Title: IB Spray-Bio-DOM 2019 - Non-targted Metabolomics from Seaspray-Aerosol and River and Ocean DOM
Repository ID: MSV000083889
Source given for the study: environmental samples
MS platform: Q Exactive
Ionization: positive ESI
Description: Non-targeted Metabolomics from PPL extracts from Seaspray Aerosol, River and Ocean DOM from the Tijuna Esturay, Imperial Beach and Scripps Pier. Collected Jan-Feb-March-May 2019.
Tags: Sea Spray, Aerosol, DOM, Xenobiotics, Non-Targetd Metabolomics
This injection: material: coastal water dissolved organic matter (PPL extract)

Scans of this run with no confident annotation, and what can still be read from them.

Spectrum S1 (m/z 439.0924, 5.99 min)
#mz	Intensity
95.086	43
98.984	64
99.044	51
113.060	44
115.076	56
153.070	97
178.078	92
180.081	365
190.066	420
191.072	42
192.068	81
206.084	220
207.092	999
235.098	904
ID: Low-mass fragments fit 153.070 C12H9+, 115.076 C6H11O2+, 99.044 C5H7O2+.

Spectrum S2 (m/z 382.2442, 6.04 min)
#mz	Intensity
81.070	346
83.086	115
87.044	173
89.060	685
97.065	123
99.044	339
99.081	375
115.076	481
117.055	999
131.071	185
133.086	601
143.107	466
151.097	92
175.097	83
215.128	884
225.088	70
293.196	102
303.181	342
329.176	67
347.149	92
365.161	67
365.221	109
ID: Tentative composition C17H36NO8+.
Annotated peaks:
  m/z 303.181 C15H27O6+ (loss of C2H9NO2)
  m/z 293.196 C14H29O6+ (loss of C3H7NO2)
  m/z 175.097 C8H15O4+
  m/z 151.097 C6H15O4+
  m/z 143.107 C8H15O2+
  m/z 131.071 C6H11O3+
  m/z 117.055 C5H9O3+
  m/z 115.076 C6H11O2+
  m/z 99.081 C6H11O+
  m/z 99.044 C5H7O2+
  m/z 97.065 C6H9O+
  m/z 89.060 C4H9O2+
  m/z 87.044 C4H7O2+
  m/z 83.086 C6H11+
  m/z 81.070 C6H9+

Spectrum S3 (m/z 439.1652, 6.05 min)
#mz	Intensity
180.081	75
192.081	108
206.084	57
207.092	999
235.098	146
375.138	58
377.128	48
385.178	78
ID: Tentatively CC(O)CCc1nc(Cl)c(CO)n1Cc1ccc(-c2ccccc2-c2nn[nH]n2)cc1 or a related isomer (C22H23ClN6O2, [M+H]+).
Ranked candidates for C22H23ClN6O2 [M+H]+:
  32% CC(O)CCc1nc(Cl)c(CO)n1Cc1ccc(-c2ccccc2-c2nn[nH]n2)cc1
  6% CCCC(O)c1nc(Cl)c(CO)n1Cc1ccc(-c2ccccc2-c2nn[nH]n2)cc1
  62% none of these
Annotated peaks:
  m/z 385.178 C22H21N6O+ (loss of H3ClO)
  m/z 377.128 C20H18ClN6+ (loss of C2H6O2)
  m/z 235.098 C14H11N4+
  m/z 207.092 C14H11N2+
  m/z 192.081 C14H10N+
  m/z 180.081 C13H10N+
